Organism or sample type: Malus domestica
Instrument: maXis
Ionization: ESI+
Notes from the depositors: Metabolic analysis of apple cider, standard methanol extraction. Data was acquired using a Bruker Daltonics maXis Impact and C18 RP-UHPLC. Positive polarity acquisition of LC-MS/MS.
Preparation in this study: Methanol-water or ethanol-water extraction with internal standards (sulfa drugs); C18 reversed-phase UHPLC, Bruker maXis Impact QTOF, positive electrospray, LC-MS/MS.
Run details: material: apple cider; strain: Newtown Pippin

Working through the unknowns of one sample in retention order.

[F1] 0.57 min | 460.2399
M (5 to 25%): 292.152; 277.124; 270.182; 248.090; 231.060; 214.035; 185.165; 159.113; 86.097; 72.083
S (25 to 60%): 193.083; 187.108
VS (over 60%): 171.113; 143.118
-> Tentative composition C19H34N5O8+. Estimated probability 0.70.
Peak formulas, by exact mass: 86.097: C5H12N+ | 143.118: C7H15N2O+ | 159.113: C7H15N2O2+ | 171.113: C8H15N2O2+ | 185.165: C10H21N2O+ | 187.108: C8H15N2O3+ | 193.083: C6H13N2O5+ | 214.035: C8H8NO6+ | 231.060: C6H9N5O5+• | 270.182: C13H24N3O3+ loss of C6H10N2O5

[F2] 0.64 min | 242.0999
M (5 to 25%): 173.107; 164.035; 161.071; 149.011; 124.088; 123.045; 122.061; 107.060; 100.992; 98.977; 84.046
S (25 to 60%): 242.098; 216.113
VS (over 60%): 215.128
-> Ion formula C9H17NNaO5+; adduct and structure open. Another ion of the same compound would help confirm this. Some main peaks are unassigned, so the spectrum may be mixed.

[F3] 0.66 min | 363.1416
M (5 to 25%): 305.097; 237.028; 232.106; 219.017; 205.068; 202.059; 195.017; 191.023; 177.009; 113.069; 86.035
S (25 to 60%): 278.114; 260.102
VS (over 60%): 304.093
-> No confident formula. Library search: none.

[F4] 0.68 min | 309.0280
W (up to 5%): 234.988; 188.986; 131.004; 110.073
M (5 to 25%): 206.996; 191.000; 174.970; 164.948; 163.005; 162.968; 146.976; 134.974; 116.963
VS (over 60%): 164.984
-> Reads as metal adduct ion. Estimated probability 0.59.

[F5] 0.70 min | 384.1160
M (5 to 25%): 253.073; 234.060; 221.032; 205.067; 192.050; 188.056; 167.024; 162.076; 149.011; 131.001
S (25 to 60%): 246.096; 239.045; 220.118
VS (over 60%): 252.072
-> [M+H]+ of C14H17N5O8, probably S-N6-succinyladenosine, O=C(O)CC(Nc1ncnc2c1ncn2C1OC(CO)C(O)C1O)C(=O)O. Estimated probability 0.84.
Peak formulas, by exact mass: 162.076: C6H12NO4+ | 188.056: C7H10NO5+ loss of C7H8N4O3 | 192.050: C6H10NO6+ loss of C8H8N4O2 | 234.060: C8H12NO7+ loss of C6H6N4O | 239.045: C13H7N2O3+ loss of CH11N3O5
Possible structures for C14H17N5O8 [M+H]+ (probability): 0.84 S-N6-succinyladenosine, O=C(O)CC(Nc1ncnc2c1ncn2C1OC(CO)C(O)C1O)C(=O)O | 0.16 not listed

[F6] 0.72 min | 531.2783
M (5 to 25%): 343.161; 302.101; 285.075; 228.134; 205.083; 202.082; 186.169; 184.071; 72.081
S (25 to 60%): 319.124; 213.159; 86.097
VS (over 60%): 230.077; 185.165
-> Tentative composition C22H39N6O9+. This spectrum alone may not be enough to confirm it. Estimated probability 0.57.
Peak formulas, by exact mass: 72.081: C4H10N+ | 86.097: C5H12N+ | 184.071: C7H10N3O3+ | 185.165: C10H21N2O+ | 202.082: C7H12N3O4+ | 213.159: C11H21N2O2+ | 230.077: C8H12N3O5+ | 285.075: C14H11N3O4+• | 343.161: C14H23N4O6+ loss of C8H16N2O3

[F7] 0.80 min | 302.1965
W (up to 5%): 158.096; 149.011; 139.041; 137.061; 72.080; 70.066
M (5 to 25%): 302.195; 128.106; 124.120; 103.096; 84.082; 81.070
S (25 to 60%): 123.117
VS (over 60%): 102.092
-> Tentatively CC1(C)CC(OC(=O)CCC(=O)O)CC(C)(C)N1CCO (C15H27NO5, [M+H]+). Estimated probability 0.64.
Peak formulas, by exact mass: 70.066: C4H8N+ | 81.070: C6H9+ | 84.082: C5H10N+ | 102.092: C5H12NO+ | 123.117: C9H15+ loss of C6H13NO5 | 128.106: C7H14NO+ loss of C8H14O4 | 137.061: C8H9O2+ loss of C7H19NO3 | 158.096: C11H12N+ loss of C4H16O5 | 302.195: precursor
Possible structures for C15H27NO5 [M+H]+ (probability): 0.64 CC1(C)CC(OC(=O)CCC(=O)O)CC(C)(C)N1CCO | 0.05 CC1(C)CC(O)CC(C)(C)N1CCOC(=O)CCC(=O)O | 0.04 CCON1C(C)(C)CC(OC(=O)CCC(=O)O)CC1(C)C | 0.03 CC(O)N1C(C)(C)CC(OC(=O)CCC(=O)O)CC1(C)C | 0.24 not listed

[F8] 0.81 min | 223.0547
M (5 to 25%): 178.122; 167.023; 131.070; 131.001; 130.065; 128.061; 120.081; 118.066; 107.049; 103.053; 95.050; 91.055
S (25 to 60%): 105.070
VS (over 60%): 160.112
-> Small ions: 130.065 C9H8N+, 120.081 C8H10N+, 107.049 C7H7O+, 105.070 C8H9+. No confident formula. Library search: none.

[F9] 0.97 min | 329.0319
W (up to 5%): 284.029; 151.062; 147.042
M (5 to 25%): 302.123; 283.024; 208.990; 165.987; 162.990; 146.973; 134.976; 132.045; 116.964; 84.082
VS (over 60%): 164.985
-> Reads as inorganic or metal-containing ion. Estimated probability 0.80.

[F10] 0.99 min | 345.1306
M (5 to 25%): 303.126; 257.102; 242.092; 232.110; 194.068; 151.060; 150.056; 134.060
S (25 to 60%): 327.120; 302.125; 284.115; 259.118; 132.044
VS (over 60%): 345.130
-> Losses from the precursor: H2O to 327.120, HNCO to 302.125. Small ions: 151.060 C5H11O5+. No confident formula. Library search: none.

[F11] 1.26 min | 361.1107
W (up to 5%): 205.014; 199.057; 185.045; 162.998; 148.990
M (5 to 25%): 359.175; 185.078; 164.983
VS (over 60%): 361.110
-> Tentative composition C13H22NaO10+. A better scan would help confirm this.

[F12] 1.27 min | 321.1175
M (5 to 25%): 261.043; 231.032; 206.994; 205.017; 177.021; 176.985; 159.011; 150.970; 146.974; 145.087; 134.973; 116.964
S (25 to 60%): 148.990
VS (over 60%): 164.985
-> Formula candidates: C17H19ClFN2O+ (50% of fragment height). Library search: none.

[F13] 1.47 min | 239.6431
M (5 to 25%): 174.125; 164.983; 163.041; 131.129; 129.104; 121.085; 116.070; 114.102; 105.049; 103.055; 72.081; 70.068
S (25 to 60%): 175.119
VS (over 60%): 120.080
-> No confident formula. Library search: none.

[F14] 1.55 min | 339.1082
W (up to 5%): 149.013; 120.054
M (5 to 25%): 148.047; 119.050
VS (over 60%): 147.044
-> Tentatively 4-P-Coumaroylquinic acid, O=C(C=Cc1ccc(O)cc1)OC1C(O)CC(O)(C(=O)O)CC1O or a related isomer (C16H18O8, [M+H]+). Estimated probability 0.58.
Peak formulas, by exact mass: 119.050: C8H7O+ | 147.044: C9H7O2+ loss of C7H12O6
Possible structures for C16H18O8 [M+H]+ (probability): 0.30 O=C(C=Cc1ccc(O)cc1)OC1CC(O)(C(=O)O)CC(O)C1O | 0.12 4-P-Coumaroylquinic acid, O=C(C=Cc1ccc(O)cc1)OC1C(O)CC(O)(C(=O)O)CC1O | 0.58 not listed

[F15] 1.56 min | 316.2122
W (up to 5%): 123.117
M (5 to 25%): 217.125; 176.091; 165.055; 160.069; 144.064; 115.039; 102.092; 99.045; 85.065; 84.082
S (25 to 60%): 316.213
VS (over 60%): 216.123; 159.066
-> Tentatively COC(=O)CCC(=O)OCCN1C(C)(C)CC(O)CC1(C)C (C16H29NO5, [M+H]+). Estimated probability 0.63.
Peak formulas, by exact mass: 84.082: C5H10N+ | 85.065: C5H9O+ | 102.092: C5H12NO+ | 115.039: C5H7O3+ | 123.117: C9H15+ loss of C7H15NO5 | 159.066: C7H11O4+ loss of C9H19NO | 165.055: C9H9O3+ loss of C7H21NO2 | 176.091: C7H14NO4+ loss of C9H16O | 216.123: C10H18NO4+ loss of C6H12O | 316.213: precursor
Possible structures for C16H29NO5 [M+H]+ (probability): 0.63 COC(=O)CCC(=O)OCCN1C(C)(C)CC(O)CC1(C)C | 0.06 C=C(CC(=O)OC)OOCCN1C(C)(C)CC(O)CC1(C)C | 0.03 COC(=O)CCC(=O)OCCN1C(C)(C)CCC(O)C1(C)C | 0.28 not listed

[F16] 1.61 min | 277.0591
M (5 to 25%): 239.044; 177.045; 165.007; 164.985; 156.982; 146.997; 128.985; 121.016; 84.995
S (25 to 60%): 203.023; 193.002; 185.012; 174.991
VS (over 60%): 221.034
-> Reads as metal adduct ion. Estimated probability 0.82.

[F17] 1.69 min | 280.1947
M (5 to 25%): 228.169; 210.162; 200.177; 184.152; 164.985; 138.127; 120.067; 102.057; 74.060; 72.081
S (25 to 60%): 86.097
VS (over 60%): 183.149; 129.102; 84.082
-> Small ions: 74.060 C3H8NO+, 72.081 C4H10N+. No confident formula. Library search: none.

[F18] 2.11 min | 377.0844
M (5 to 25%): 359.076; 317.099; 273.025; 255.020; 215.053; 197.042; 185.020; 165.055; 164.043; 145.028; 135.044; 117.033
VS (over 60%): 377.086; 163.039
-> Tentatively Chlorogenic Acid, O=C(C=Cc1ccc(O)c(O)c1)OC1CC(O)(C(=O)O)CC(O)C1O (C16H18O9, [M+Na]+). Estimated probability 0.55.
Peak formulas, by exact mass: 117.033: C8H5O+ | 135.044: C8H7O2+ | 145.028: C9H5O2+ | 163.039: C9H7O3+ | 165.055: C9H9O3+ | 197.042: C7H10NaO5+ loss of C9H8O4 | 215.053: C7H12NaO6+ loss of C9H6O3 | 273.025: C10H9O9+ loss of C6H9Na | 377.086: precursor
Possible structures for C16H18O9 [M+Na]+ (probability): 0.55 Chlorogenic Acid, O=C(C=Cc1ccc(O)c(O)c1)OC1CC(O)(C(=O)O)CC(O)C1O | 0.13 Cryptochlorogenic acid, O=C(C=Cc1ccc(O)c(O)c1)OC1C(O)CC(O)(C(=O)O)CC1O | 0.05 1-Caffeoylquinic acid, O=C(C=Cc1ccc(O)c(O)c1)OC1(C(=O)O)CC(O)C(O)C(O)C1 | 0.27 not listed

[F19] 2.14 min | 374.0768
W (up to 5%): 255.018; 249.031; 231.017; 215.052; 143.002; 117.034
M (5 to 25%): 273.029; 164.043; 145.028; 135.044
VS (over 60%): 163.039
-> No confident formula. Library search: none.

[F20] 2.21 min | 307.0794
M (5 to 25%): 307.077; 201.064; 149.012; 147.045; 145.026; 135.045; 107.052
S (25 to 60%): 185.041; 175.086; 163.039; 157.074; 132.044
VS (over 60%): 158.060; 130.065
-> Ion formula C13H16NaO7+; adduct and structure open. Another ion of the same compound would help confirm this. Some main peaks are unassigned, so the spectrum may be mixed.

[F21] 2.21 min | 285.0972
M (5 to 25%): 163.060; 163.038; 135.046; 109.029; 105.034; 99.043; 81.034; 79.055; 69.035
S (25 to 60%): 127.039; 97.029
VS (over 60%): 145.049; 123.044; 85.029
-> Likely Benzoyl-beta-D-glucoside, O=C(OC1OC(CO)C(O)C(O)C1O)c1ccccc1 or a close isomer (C13H16O7, [M+H]+). Class: Organooxygen compounds. Estimated probability 0.75.
Peak formulas, by exact mass: 79.055: C6H7+ | 81.034: C5H5O+ | 85.029: C4H5O2+ | 97.029: C5H5O2+ loss of C8H12O5 | 105.034: C7H5O+ loss of C6H12O6 | 109.029: C6H5O2+ loss of C7H12O5 | 123.044: C7H7O2+ loss of C6H10O5 | 127.039: C6H7O3+ loss of C7H10O4 | 163.060: C6H11O5+ loss of C7H6O2
Possible structures for C13H16O7 [M+H]+ (probability): 0.75 Benzoyl-beta-D-glucoside, O=C(OC1OC(CO)C(O)C(O)C1O)c1ccccc1 | 0.25 not listed

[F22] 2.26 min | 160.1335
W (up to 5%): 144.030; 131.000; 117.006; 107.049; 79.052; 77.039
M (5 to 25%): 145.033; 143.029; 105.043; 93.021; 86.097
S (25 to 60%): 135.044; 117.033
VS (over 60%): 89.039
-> Tentative composition C8H18NO2+. Some main peaks are unassigned, so the spectrum may be mixed.

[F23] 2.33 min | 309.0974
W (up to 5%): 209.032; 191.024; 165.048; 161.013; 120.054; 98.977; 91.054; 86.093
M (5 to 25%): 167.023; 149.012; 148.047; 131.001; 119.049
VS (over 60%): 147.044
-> Tentative composition C15H17O7+. Class: Cinnamic acids and derivatives. Estimated probability 0.78.
Peak formulas, by exact mass: 91.054: C7H7+ | 119.049: C8H7O+ loss of C7H10O6 | 147.044: C9H7O2+ loss of C6H10O5

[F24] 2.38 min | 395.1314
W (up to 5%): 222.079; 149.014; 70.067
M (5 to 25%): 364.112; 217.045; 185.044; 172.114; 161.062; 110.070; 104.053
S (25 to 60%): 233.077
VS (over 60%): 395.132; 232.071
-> Tentatively Syringin, COc1cc(C=CCO)cc(OC)c1OC1OC(CO)C(O)C(O)C1O or a related isomer (C17H24O9, [M+Na]+). Class: Organooxygen compounds. A better scan would help confirm this. Estimated probability 0.60.
Peak formulas, by exact mass: 185.044: C8H9O5+ | 232.071: C11H13NaO4+• | 395.132: precursor
Possible structures for C17H24O9 [M+Na]+ (probability): 0.60 Syringin, COc1cc(C=CCO)cc(OC)c1OC1OC(CO)C(O)C(O)C1O | 0.04 COc1ccc(C=CCO)c(OC)c1OC1OC(CO)C(O)C(O)C1O | 0.03 C=CC(O)c1cc(OC)c(OC2OC(CO)C(O)C(O)C2O)c(OC)c1 | 0.03 COc1cc(C=CCO)c(OC)c(OC2OC(CO)C(O)C(O)C2O)c1 | 0.30 not listed

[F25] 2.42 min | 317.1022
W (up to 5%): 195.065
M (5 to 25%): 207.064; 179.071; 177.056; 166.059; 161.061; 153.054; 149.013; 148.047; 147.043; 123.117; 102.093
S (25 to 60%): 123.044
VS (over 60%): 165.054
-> Likely formula C17H16O6 ([M+H]+, ion C17H17O6+). A better scan would help confirm this. Estimated probability 0.74.
Peak formulas, by exact mass: 123.044: C7H7O2+ loss of C10H10O4 | 165.054: C9H9O3+ loss of C8H8O3 | 179.071: C10H11O3+ loss of C7H6O3 | 195.065: C10H11O4+ loss of C7H6O2

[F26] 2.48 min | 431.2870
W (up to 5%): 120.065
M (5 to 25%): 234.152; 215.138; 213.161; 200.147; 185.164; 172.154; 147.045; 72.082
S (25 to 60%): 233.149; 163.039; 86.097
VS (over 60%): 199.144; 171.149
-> Likely formula C20H38N4O6 ([M+H]+, ion C20H39N4O6+). Estimated probability 0.99.
Peak formulas, by exact mass: 72.082: C4H10N+ | 86.097: C5H12N+ | 120.065: C4H10NO3+ | 147.045: C9H7O2+ | 163.039: C9H7O3+ | 171.149: C9H19N2O+ | 185.164: C10H21N2O+ | 199.144: C10H19N2O2+
Possible structures for C20H38N4O6 [M+H]+ (probability): 0.08 CC(C)CC(NC(=O)C(NC(=O)C(N)C(C)C)C(C)C)C(=O)NC(C(=O)O)C(C)O (in silico) | 0.05 CCC(C)C(NC(=O)C(NC(=O)C(N)C(C)C)C(C)C)C(=O)NC(C(=O)O)C(C)O (in silico) | 0.87 not listed

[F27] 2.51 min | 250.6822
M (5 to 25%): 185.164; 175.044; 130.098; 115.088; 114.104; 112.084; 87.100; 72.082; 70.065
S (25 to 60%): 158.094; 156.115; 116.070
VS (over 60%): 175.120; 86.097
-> No confident formula. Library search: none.

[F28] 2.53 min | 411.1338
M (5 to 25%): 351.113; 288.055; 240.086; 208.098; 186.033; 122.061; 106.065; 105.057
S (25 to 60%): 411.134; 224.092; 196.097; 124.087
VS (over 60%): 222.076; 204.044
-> Likely formula C17H22N4O6S ([M+H]+, ion C17H23N4O6S+). Estimated probability 0.81.
Peak formulas, by exact mass: 105.057: C7H7N+• | 106.065: C7H8N+ | 122.061: C7H8NO+ | 124.087: C6H10N3+ | 186.033: C6H8N3O2S+ | 196.097: C10H14NO3+ | 208.098: C11H14NO3+ | 222.076: C11H12NO4+ loss of C6H11N3O2S | 224.092: C11H14NO4+ loss of C6H9N3O2S | 240.086: C11H14NO5+ loss of C6H9N3OS | 288.055: C11H14NO6S+ loss of C6H9N3 | 351.113: C15H19N4O4S+ loss of C2H4O2 | 411.134: precursor
Possible structures for C17H22N4O6S [M+H]+ (probability): 0.11 Cc1cc(C)nc(NS(=O)(=O)c2ccc(NCC(=O)C(O)C(O)CO)cc2)n1 (in silico) | 0.89 not listed

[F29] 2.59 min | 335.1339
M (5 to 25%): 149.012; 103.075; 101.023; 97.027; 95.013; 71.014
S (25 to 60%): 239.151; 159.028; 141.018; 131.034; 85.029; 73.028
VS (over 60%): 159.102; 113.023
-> Ion formula C14H23O9+; adduct and structure open. A better scan would help confirm this. Estimated probability 0.98.
Peak formulas, by exact mass: 71.014: C3H3O2+ | 73.028: C3H5O2+ | 85.029: C4H5O2+ | 95.013: C5H3O2+ | 101.023: C4H5O3+ | 103.075: C5H11O2+ | 113.023: C5H5O3+ | 131.034: C5H7O4+ | 141.018: C6H5O4+ loss of C8H18O5 | 159.102: C8H15O3+ loss of C6H8O6
